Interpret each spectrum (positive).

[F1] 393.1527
147.002[9]
165.945[7]
167.935[6]
171.001[6]
216.088[100]
217.062[6] "C11H9N2O3+"
218.102[7]
226.073[10]
227.085[6]
230.108[8]
231.038[6]
231.107[6]
237.001[6]
240.087[36]
250.953[6]
253.995[8]
261.151[7]
269.034[7]
279.138[10] "C15H15N6+"
284.097[10] "C10H14N5O5+"
300.109[56] "C14H14N5O3+ (loss of C2H7NO3)"
301.103[6] "C13H13N6O3+ (loss of C3H8O3)"
306.993[7]
308.974[6]
315.125[9]
323.150[6] "C13H19N6O4+ (loss of C3H2O2)"
345.287[6]
348.741[6]
349.009[7]
349.235[7]
361.127[14] "C15H17N6O5+ (loss of CH4O)"
362.133[7]
363.012[7]
391.009[6]
391.105[6]
393.150[87] "precursor"
ID: Ion C16H21N6O6+, likely [M+H]+ of C16H20N6O6; structure open. A better scan would help confirm this. Confidence 0.71. Retention time: 136 s.
Candidates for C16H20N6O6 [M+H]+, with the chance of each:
- 0.25 COC(=O)NC(C(=O)OC)C(O)Cc1c(C)nc2n(C)c3nc[nH]c3c(=O)n12
- 0.75 none of these

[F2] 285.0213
83.083[3]
84.047[2]
92.049[6] "C6H6N+"
94.064[2]
95.083[2]
107.084[2]
108.044[14] "C6H6NO+"
110.060[2]
118.989[2]
130.016[3]
155.035[2]
156.012[100] "C6H6NO2S+"
156.988[2]
157.016[5]
158.013[6] "C5H5ClN3O+"
159.068[2]
164.956[2]
180.150[2]
191.958[2]
205.144[2]
207.143[2]
209.203[3]
221.036[4]
233.153[2]
235.088[2]
240.913[2]
246.132[2]
247.220[2]
251.167[11]
262.127[2]
267.128[2]
268.956[2]
269.172[4]
272.797[2]
273.140[2]
285.021[41] "precursor"
ID: [M+H]+ of C10H9ClN4O2S; best candidate, uncertain: Sulfaclozine, Nc1ccc(S(=O)(=O)Nc2cncc(Cl)n2)cc1. Class: Benzene and substituted derivatives. Confidence 0.56. Retention time: 152 s.
Candidates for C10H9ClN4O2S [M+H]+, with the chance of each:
- 0.56 Sulfaclozine, Nc1ccc(S(=O)(=O)Nc2cncc(Cl)n2)cc1
- 0.36 Sulfachloropyridazine, Nc1ccc(S(=O)(=O)Nc2ccc(Cl)nn2)cc1
- 0.05 sulfachlorpyrazine, Nc1ccc(S(=O)(=O)Nc2cnc(Cl)cn2)cc1
- 0.03 none of these

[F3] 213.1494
79.054[1]
84.957[2]
85.102[2]
97.062[2]
98.036[1]
102.970[2]
105.047[1]
121.068[2]
121.104[2]
125.059[3]
125.985[6]
127.116[2]
133.103[7] "C10H13+ (loss of C2H8O3)"
135.084[5]
135.117[100] "C10H15+ (loss of C2H6O3)"
136.120[4]
144.000[1]
149.103[2]
151.112[4]
152.116[2]
153.091[3]
159.021[2]
159.115[3]
162.005[3]
170.960[1]
177.130[5]
183.177[1]
189.957[2]
193.017[2]
194.065[4]
195.064[2]
195.141[32]
196.140[6]
197.058[2]
201.080[2]
213.148[15] "precursor"
ID: Ion C12H21O3+, likely [M+H]+ of C12H20O3; structure open. A better scan would help confirm this. Confidence 0.91. Retention time: 149 s.
Candidates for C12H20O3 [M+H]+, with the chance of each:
- 0.44 cucurbic acid, CCC=CCC1C(O)CCC1CC(=O)O
- 0.04 CCC=CCC1CCC(O)C1CC(=O)O
- 0.03 CCCCCC12OC(=O)CC1CCC2O
- 0.49 none of these

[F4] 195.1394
89.056[16]
93.069[12] "C7H9+"
105.043[9]
107.033[9]
107.047[7]
107.086[7] "C8H11+ (loss of C4H8O2)"
112.114[7]
125.089[7]
125.968[11]
132.086[15]
133.107[8]
135.045[41]
135.117[100] "C10H15+ (loss of C2H4O2)"
136.048[8]
136.127[8]
137.168[6]
139.071[6]
146.087[7]
151.109[16]
153.131[9]
154.130[9]
159.026[13]
168.080[8]
171.079[6]
191.009[9]
191.091[6]
ID: Best ion formula, uncertain: C12H19O2+. Confidence 0.66. Retention time: 149 s.
Candidates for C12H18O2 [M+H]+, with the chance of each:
- 0.25 C=C(C)C1CC=C(C)C(OC(C)=O)C1
- 0.75 none of these

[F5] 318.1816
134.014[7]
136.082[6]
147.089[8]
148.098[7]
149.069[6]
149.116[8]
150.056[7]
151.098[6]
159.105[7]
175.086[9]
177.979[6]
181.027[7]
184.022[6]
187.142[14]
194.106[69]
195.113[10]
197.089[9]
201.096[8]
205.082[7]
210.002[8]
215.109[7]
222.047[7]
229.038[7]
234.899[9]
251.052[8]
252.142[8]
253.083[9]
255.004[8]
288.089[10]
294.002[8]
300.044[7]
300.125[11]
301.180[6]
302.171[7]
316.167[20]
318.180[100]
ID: Composition C17H24N3O3+; not identified further. A better scan would help confirm this. Retention time: 158 s.

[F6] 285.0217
92.049[23] "C6H6N+"
95.035[4]
108.044[21] "C6H6NO+"
109.063[5]
120.019[4]
154.083[7]
156.012[100] "C6H6NO2S+"
157.018[10]
158.005[8]
160.091[4]
163.152[6]
165.021[4]
183.107[4]
186.962[4]
195.071[5]
198.158[7]
200.176[4]
212.092[4]
216.030[4]
216.129[8]
233.075[5]
235.087[6]
239.071[4]
247.125[4]
258.917[4]
261.247[4]
263.071[4]
267.067[6]
267.082[8]
283.201[8]
285.020[70] "precursor"
ID: [M+H]+ of C10H9ClN4O2S; best candidate, uncertain: Sulfachloropyridazine, Nc1ccc(S(=O)(=O)Nc2ccc(Cl)nn2)cc1. Class: Benzene and substituted derivatives. Confidence 0.56. Retention time: 150 s.
Candidates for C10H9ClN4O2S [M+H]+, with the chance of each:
- 0.56 Sulfachloropyridazine, Nc1ccc(S(=O)(=O)Nc2ccc(Cl)nn2)cc1
- 0.28 Sulfaclozine, Nc1ccc(S(=O)(=O)Nc2cncc(Cl)n2)cc1
- 0.03 sulfachlorpyrazine, Nc1ccc(S(=O)(=O)Nc2cnc(Cl)cn2)cc1
- 0.13 none of these

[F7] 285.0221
92.049[11] "C6H6N+ (*c1ccc(N)cc1)"
93.052[2]
99.031[3]
108.042[9]
109.048[2]
123.047[2]
125.090[2]
130.017[4]
136.003[2]
140.985[2]
147.081[3]
149.130[3]
151.011[2]
156.011[100] "C6H6NO2S+ (*S(=O)(=O)c1ccc(N)cc1)"
156.978[2]
157.013[9]
158.006[5]
165.056[2]
181.050[2]
182.156[2]
193.006[2]
203.142[2]
209.105[2]
222.999[2]
225.107[2]
226.087[2]
231.146[2]
233.157[3]
237.092[2]
238.996[2]
267.144[2]
269.174[4]
275.301[2]
277.146[2]
283.052[2]
285.023[58] "precursor"
ID: Likely Sulfachloropyridazine, Nc1ccc(S(=O)(=O)Nc2ccc(Cl)nn2)cc1 (C10H9ClN4O2S, [M+H]+). Confidence 0.86. Retention time: 151 s.
Candidates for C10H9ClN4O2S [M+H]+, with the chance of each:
- 0.86 Sulfachloropyridazine, Nc1ccc(S(=O)(=O)Nc2ccc(Cl)nn2)cc1
- 0.04 Sulfaclozine, Nc1ccc(S(=O)(=O)Nc2cncc(Cl)n2)cc1
- 0.10 none of these

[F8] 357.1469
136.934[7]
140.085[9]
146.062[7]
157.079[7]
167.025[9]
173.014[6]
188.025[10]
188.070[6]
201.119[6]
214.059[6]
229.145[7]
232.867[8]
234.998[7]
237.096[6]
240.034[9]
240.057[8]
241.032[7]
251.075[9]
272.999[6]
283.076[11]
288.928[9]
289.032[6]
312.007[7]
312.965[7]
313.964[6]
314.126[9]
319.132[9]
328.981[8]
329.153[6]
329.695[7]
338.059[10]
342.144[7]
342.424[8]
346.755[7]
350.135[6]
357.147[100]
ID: Best ion formula, uncertain: C19H21N2O5+. A better scan would help confirm this. Retention time: 163 s.

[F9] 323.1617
83.089[1]
86.032[1]
110.959[1]
116.060[1]
119.091[1]
124.077[22] "C7H10NO+"
125.079[3]
129.067[1]
129.100[1]
136.076[13] "C8H10NO+"
138.093[1]
149.011[1]
164.072[46] "C9H10NO2+"
165.072[6]
177.001[1]
182.026[1]
182.081[100] "C9H12NO3+"
183.086[7]
184.086[2]
191.114[1]
203.126[1]
226.118[1]
239.038[1]
273.035[1]
287.139[2]
301.035[1]
313.078[1]
321.129[1]
323.159[4] "precursor"
ID: Best ion formula, uncertain: C16H23N2O5+. Confidence 0.51. Retention time: 156 s.

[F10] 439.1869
147.048[6]
158.036[6]
167.182[5]
170.088[5]
191.065[6] "C6H11N2O5+"
194.072[4]
195.081[4] "C14H11O+"
201.054[32] "C12H9O3+"
203.065[4] "C7H11N2O5+"
208.091[5]
217.072[5] "C9H13O6+"
235.078[6] "C16H11O2+"
241.031[6]
242.188[4]
256.060[25] "C14H10NO4+"
258.056[4]
263.069[5]
275.050[4]
279.123[4] "C15H19O5+"
288.038[4]
289.159[4] "C21H21O+"
291.057[7]
298.105[7] "C17H16NO4+"
309.103[4] "C21H13N2O+"
315.136[6]
323.089[29] "C19H15O5+"
324.094[4]
333.955[5]
350.989[4]
357.137[4]
394.167[5] "C23H24NO5+ (loss of CH3NO)"
418.698[4]
422.161[13] "C24H24NO6+ (loss of NH3)"
423.169[8]
437.185[5]
439.185[100] "precursor"
ID: Composition C24H27N2O6+; not identified further. A better scan would help confirm this. Confidence 0.93. Retention time: 166 s.

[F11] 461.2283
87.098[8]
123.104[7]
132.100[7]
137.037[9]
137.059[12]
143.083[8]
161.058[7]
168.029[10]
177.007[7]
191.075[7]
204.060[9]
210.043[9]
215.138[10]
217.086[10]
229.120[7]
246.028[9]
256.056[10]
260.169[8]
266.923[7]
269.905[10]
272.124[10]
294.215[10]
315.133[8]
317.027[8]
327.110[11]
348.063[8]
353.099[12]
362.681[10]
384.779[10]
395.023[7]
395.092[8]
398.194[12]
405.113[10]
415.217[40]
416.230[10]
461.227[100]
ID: Best ion formula, uncertain: C24H33N2O7+. This ion alone may not settle the call. Retention time: 157 s.

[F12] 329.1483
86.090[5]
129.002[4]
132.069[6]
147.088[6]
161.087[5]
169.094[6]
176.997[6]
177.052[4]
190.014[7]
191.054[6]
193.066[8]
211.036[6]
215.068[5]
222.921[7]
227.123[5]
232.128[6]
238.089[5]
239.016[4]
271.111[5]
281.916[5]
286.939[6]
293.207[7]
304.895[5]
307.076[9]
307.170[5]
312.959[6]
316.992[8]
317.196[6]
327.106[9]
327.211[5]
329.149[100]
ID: Best ion formula, uncertain: C18H21N2O4+. A better scan would help confirm this. Retention time: 171 s.

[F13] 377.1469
98.058[2]
117.983[3]
129.028[3]
131.004[5]
134.050[3]
143.120[3] "C7H15N2O+"
149.058[2]
159.101[2]
167.127[3]
172.087[7] "C10H10N3+"
173.063[2]
182.083[3] "C9H12NO3+"
187.101[2]
198.061[5]
214.128[2]
216.081[4] "C16H10N+"
243.087[27]
244.098[6] "C14H14NO3+"
252.077[4] "C14H10N3O2+"
262.105[2]
297.139[4]
302.150[2] "C16H20N3O3+ (loss of CHNO3)"
306.021[2]
308.090[3] "C13H14N3O6+ (loss of C4H7N)"
308.839[3]
313.902[3]
315.160[3]
320.053[3]
323.110[2]
325.977[4]
331.174[3]
335.156[2]
343.836[3]
354.730[4]
375.202[3]
377.146[100] "precursor"
ID: [M+H]+ of C17H20N4O6; best candidate, uncertain: Riboflavin, Cc1cc2nc3c(=O)[nH]c(=O)nc-3n(CC(O)C(O)C(O)CO)c2cc1C. Class: Pteridines and derivatives. Confidence 0.56. Retention time: 138 s.
Candidates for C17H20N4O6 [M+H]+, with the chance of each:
- 0.56 Riboflavin, Cc1cc2nc3c(=O)[nH]c(=O)nc-3n(CC(O)C(O)C(O)CO)c2cc1C
- 0.13 Cc1ccc2c(nc3c(=O)[nH]c(=O)nc-3n2CC(O)C(O)C(O)CO)c1C
- 0.31 none of these

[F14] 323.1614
86.095[2]
97.083[2]
106.061[3]
124.045[2]
124.077[100] "C7H10NO+"
125.079[7]
127.055[2]
129.099[2]
136.076[9] "C8H10NO+"
137.060[5] "C8H9O2+"
137.083[3]
147.119[2]
164.068[2]
165.081[2]
182.081[7] "C9H12NO3+"
188.139[2]
189.099[2]
190.087[3]
193.020[2]
194.087[2]
195.032[3]
195.058[6]
198.216[2]
201.091[2]
202.117[2]
216.104[2]
218.864[2]
239.045[2]
246.110[5]
261.101[2]
279.111[5]
288.127[6] "C16H18NO4+ (loss of H2O + NH3)"
306.137[14] "C16H20NO5+ (loss of NH3)"
308.137[2]
321.257[2]
323.163[17] "precursor"
ID: Best ion formula, uncertain: C16H23N2O5+. Confidence 0.81. Retention time: 141 s.

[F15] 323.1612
81.056[1]
124.041[1]
124.076[100] "C7H10NO+"
125.077[7]
135.114[1]
136.078[2]
138.096[2]
159.032[1]
164.069[5] "C9H10NO2+"
165.079[1]
177.043[2]
178.047[1]
182.083[5] "C9H12NO3+"
195.056[4]
200.061[1]
200.089[2]
202.089[1]
214.124[1]
220.000[1]
221.085[1]
246.114[1]
256.953[1]
257.065[1]
260.131[5] "C15H18NO3+ (loss of CH5NO2)"
261.104[1]
279.115[4]
280.128[2]
283.072[1]
288.127[2]
294.033[1]
302.132[2]
305.152[4]
306.133[16] "C16H20NO5+ (loss of NH3)"
307.135[2]
321.247[2]
323.160[11] "precursor"
ID: Best ion formula, uncertain: C16H23N2O5+. Confidence 0.81. Retention time: 141 s.

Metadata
Organism or sample type: Homo sapiens
MS platform: impact
Method: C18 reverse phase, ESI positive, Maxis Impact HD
Clinical group: healthy
Time: day 18
Extract: ethanol-water (9:1)
Material: feces
Study: Malawi Legume Study
